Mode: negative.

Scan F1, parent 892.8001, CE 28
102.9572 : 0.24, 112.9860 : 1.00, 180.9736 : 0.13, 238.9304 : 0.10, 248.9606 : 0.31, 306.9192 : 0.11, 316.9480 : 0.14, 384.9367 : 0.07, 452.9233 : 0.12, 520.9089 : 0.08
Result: Likely salt cluster ion: C13H9O22F6Na8K2-. Confidence 0.89. Observed at 1.3 min.

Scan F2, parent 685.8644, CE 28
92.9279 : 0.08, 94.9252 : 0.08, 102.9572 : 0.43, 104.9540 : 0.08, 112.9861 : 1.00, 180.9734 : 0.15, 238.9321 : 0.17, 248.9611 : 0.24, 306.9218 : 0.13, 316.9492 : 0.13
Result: Likely inorganic or metal-containing ion. Confidence 0.80. Observed at 1.3 min.

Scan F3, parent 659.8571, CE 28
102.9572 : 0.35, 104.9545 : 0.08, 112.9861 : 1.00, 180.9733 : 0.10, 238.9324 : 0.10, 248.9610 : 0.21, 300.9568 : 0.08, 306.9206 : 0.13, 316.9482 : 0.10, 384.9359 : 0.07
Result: Likely inorganic or metal-containing ion. Confidence 0.80. Observed at 1.3 min.

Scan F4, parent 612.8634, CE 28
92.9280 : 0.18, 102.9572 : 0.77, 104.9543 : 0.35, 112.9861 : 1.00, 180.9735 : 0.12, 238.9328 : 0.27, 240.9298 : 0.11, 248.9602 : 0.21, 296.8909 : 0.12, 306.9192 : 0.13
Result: Likely inorganic or metal-containing ion. Confidence 0.80. Observed at 1.3 min.

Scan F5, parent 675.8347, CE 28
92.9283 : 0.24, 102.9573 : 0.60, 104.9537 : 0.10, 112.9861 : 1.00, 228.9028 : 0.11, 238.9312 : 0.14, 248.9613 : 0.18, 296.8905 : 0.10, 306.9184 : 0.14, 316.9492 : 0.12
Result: Likely inorganic or metal-containing ion. Confidence 0.80. Observed at 1.3 min.

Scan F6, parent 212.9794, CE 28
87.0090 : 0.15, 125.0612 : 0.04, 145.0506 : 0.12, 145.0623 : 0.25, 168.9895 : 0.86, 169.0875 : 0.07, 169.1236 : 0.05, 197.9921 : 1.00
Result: Composition C4F7O2-; not identified further. The spectrum may be mixed. Observed at 1.3 min.

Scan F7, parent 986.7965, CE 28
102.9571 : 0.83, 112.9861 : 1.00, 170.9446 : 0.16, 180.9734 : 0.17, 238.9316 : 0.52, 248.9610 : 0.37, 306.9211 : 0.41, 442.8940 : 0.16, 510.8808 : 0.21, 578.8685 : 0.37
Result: Likely salt cluster ion: C14H14O28ClNa14-. Confidence 0.87. Observed at 1.3 min.

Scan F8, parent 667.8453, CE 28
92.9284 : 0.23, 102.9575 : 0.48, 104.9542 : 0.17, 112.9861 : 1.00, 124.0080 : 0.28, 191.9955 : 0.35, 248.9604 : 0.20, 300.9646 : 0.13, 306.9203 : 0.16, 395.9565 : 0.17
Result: Likely inorganic or metal-containing ion. Confidence 0.80. Observed at 1.4 min.

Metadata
Source: Mus musculus
Instrument: Thermo Q Exactive HF hybrid Orbitrap
Medium: standard chow diet
Material: liver
Project: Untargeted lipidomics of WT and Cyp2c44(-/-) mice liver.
